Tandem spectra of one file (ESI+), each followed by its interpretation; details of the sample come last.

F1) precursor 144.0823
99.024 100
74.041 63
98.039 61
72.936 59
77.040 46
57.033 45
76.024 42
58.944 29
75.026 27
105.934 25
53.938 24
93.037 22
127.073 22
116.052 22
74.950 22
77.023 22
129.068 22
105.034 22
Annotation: Mass differences fit C2H4 to 116.052, C2H7N to 99.024. tR 18.6 min.

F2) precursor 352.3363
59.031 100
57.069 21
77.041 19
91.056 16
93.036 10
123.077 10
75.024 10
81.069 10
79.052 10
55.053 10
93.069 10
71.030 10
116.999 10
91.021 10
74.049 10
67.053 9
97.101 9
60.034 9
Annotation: Fragments with one fitting formula: 97.101 C7H13+, 93.069 C7H9+, 81.069 C6H9+, 57.069 C4H9+, 55.053 C4H7+. tR 18.8 min.

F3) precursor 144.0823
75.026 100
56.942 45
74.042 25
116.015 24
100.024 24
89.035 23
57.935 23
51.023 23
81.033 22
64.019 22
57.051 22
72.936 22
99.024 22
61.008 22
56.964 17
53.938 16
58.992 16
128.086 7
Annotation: Mass differences fit C2H7N to 99.024. Fragments with one fitting formula: 51.023 C4H3+. tR 18.6 min.

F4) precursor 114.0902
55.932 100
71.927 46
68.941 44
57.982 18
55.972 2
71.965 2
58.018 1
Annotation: Likely inorganic or metal-containing ion. tR 19.2 min.

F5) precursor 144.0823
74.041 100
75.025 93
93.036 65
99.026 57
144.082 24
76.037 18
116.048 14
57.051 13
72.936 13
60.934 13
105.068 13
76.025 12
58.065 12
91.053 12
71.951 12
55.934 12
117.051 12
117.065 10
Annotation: Mass differences fit C2H7N to 99.026. Fragments with one fitting formula: 58.065 C3H8N+. tR 19.1 min.

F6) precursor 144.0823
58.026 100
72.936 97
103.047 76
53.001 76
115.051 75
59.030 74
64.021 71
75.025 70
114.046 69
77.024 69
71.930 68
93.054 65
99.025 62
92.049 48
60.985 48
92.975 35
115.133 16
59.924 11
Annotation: Mass differences fit C2H7N to 99.025. Fragments with one fitting formula: 92.049 C6H6N+. tR 18.7 min.

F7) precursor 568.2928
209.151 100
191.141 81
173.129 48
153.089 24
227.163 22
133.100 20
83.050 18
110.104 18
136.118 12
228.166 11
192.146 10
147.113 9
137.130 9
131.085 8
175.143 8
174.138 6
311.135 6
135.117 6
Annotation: Best ion formula, uncertain: C25H46NO13+. This scan alone may not settle the call. tR 19.0 min.
Peak formulas, by exact mass: m/z 131.085 C10H11+; m/z 133.100 C10H13+; m/z 153.089 C9H13O2+; m/z 191.141 C13H19O+; m/z 209.151 C13H21O2+; m/z 227.163 C13H23O3+
Chance of each structure for C25H42O13 [M+NH4]+: 0.13 CC(C=CC12OC1(C)CC(OC1OC(CO)C(O)C(O)C1O)CC2(C)C)OC1OC(CO)C(O)C(O)C1O; 0.87 something else

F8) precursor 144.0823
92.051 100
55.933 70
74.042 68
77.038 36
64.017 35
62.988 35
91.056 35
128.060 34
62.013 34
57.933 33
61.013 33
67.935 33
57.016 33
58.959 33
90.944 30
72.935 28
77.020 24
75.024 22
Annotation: Not annotated. tR 19.1 min.

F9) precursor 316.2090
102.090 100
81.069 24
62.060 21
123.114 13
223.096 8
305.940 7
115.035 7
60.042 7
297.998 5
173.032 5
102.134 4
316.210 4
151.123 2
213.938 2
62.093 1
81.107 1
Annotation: C16H30NO5+; most likely C16H29NO5 as [M+H]+. No structure assigned. This scan alone may not settle the call. tR 19.2 min.
Peak formulas, by exact mass: m/z 62.060 C2H8NO+; m/z 81.069 C6H9+; m/z 102.090 C5H12NO+; m/z 316.210 C16H30NO5+ (precursor)

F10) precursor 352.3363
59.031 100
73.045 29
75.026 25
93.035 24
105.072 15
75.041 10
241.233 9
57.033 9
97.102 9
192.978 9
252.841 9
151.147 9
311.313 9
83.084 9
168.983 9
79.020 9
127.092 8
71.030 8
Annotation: Fragments with one fitting formula: 151.147 C11H19+, 83.084 C6H11+, 57.033 C3H5O+. tR 18.8 min.

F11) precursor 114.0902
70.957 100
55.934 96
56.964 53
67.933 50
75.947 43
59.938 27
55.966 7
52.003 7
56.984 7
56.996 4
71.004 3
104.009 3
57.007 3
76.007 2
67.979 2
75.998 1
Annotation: Best ion formula, uncertain: C6H12NO+. This scan alone may not settle the call. Much of the strong signal is not assigned to this ion. tR 19.0 min.

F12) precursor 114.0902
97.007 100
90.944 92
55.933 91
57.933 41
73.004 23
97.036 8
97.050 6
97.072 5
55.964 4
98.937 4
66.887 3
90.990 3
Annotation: Best ion formula, uncertain: C6H12NO+. Much of the strong signal is not assigned to this ion. tR 18.9 min.

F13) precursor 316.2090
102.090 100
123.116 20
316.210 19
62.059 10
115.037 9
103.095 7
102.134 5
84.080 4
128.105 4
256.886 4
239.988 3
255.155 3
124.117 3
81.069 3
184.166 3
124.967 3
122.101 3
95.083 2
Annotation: C16H30NO5+; most likely C16H29NO5 as [M+H]+. No structure assigned. This scan alone may not settle the call. tR 19.1 min.
Peak formulas, by exact mass: m/z 62.059 C2H8NO+; m/z 102.090 C5H12NO+; m/z 123.116 C9H15+ (loss of C7H15NO5); m/z 316.210 C16H30NO5+ (precursor)

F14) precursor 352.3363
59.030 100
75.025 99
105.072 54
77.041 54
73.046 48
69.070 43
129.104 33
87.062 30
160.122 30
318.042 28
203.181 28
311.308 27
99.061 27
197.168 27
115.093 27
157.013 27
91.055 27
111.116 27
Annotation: Fragments with one fitting formula: 111.116 C8H15+, 69.070 C5H9+. tR 18.6 min.

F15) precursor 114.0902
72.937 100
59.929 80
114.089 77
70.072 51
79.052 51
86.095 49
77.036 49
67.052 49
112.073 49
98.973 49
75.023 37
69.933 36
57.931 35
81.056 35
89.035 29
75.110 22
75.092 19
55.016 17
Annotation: Best ion formula, uncertain: C6H12NO+. Much of the strong signal is not assigned to this ion. tR 19.0 min.

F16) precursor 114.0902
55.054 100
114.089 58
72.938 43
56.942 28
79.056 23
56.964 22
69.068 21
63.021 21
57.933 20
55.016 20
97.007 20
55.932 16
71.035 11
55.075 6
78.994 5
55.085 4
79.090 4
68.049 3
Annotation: Ion formula C6H12NO+; adduct and structure open. This scan alone may not settle the call. tR 18.8 min.

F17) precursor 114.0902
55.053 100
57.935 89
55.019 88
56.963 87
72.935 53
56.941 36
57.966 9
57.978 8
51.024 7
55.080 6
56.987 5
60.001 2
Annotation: Likely inorganic or metal-containing ion. tR 18.8 min.

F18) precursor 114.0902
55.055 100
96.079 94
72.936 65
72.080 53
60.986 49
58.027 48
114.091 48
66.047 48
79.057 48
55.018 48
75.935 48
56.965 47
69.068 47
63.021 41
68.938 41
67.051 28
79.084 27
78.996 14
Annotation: C6H12NO+; most likely C6H11NO as [M+H]+. No structure assigned. Much of the strong signal is not assigned to this ion. tR 19.2 min.

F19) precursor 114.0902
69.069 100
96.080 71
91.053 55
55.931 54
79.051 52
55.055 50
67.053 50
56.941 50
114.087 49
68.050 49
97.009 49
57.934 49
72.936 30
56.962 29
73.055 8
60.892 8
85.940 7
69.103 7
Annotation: C6H12NO+; most likely C6H11NO as [M+H]+. No structure assigned. tR 19.2 min.

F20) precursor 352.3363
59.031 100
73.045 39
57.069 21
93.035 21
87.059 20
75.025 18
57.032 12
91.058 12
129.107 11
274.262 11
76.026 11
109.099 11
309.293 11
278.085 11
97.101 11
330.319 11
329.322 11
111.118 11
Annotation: Fragments with one fitting formula: 97.101 C7H13+, 57.069 C4H9+. tR 18.9 min.

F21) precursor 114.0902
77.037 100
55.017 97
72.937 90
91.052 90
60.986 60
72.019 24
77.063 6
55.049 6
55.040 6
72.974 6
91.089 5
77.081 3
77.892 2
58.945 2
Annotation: Best ion formula, uncertain: C6H12NO+. Much of the strong signal is not assigned to this ion. tR 19.0 min.

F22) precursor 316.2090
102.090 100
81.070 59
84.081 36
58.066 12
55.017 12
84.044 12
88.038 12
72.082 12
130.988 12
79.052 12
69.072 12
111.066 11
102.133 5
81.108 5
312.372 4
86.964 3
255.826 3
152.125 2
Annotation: C16H30NO5+; most likely C16H29NO5 as [M+H]+. No structure assigned. tR 19.2 min.
Peak formulas, by exact mass: m/z 55.017 C3H3O+; m/z 58.066 C3H8N+; m/z 81.070 C6H9+; m/z 84.044 C4H6NO+; m/z 84.081 C5H10N+; m/z 88.038 C3H6NO2+; m/z 102.090 C5H12NO+
Chance of each structure for C16H29NO5 [M+H]+: 0.18 COC(=O)CCC(=O)OCCN1C(C)(C)CC(O)CC1(C)C; 0.08 COC(=O)CCC(=O)OC1CC(C)(C)N(CCO)C(C)(C)C1 (in silico); 0.06 C=C(CC(=O)OC)OOCCN1C(C)(C)CC(O)CC1(C)C; 0.68 something else

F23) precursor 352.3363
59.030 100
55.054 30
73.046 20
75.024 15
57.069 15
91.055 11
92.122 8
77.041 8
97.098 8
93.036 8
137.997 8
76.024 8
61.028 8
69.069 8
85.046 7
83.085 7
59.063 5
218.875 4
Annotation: Fragments with one fitting formula: 83.085 C6H11+, 69.069 C5H9+, 61.028 C2H5O2+, 57.069 C4H9+, 55.054 C4H7+. tR 18.9 min.

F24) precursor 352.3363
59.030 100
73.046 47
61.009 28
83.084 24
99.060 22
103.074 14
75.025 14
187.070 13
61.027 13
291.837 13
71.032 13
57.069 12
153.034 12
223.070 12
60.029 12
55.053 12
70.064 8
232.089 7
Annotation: Fragments with one fitting formula: 70.064 C4H8N+, 61.027 C2H5O2+, 57.069 C4H9+, 55.053 C4H7+. tR 18.7 min.

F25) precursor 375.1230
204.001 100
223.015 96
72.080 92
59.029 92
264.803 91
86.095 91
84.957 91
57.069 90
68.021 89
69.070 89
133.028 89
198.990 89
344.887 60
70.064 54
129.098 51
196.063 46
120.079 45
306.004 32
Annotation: Fragments with one fitting formula: 86.095 C5H12N+, 72.080 C4H10N+, 70.064 C4H8N+, 69.070 C5H9+, 57.069 C4H9+. Often a marker: 86.095 (leucine or isoleucine immonium), 70.064 (proline immonium); isomers are possible. tR 18.8 min.

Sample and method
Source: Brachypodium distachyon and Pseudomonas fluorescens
MS platform: 6520 Quadrupole Time-of-Flight LC/MS
Preparation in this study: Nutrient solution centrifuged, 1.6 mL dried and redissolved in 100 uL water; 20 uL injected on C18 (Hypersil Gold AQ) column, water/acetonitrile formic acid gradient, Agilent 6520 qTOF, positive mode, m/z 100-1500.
Material: plant growth solution
Strain: Bd21 and SBW25
Study: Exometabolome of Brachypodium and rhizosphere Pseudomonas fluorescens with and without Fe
Keywords: Grass, Pseudomonas, Iron deficiency, Phytosiderophore
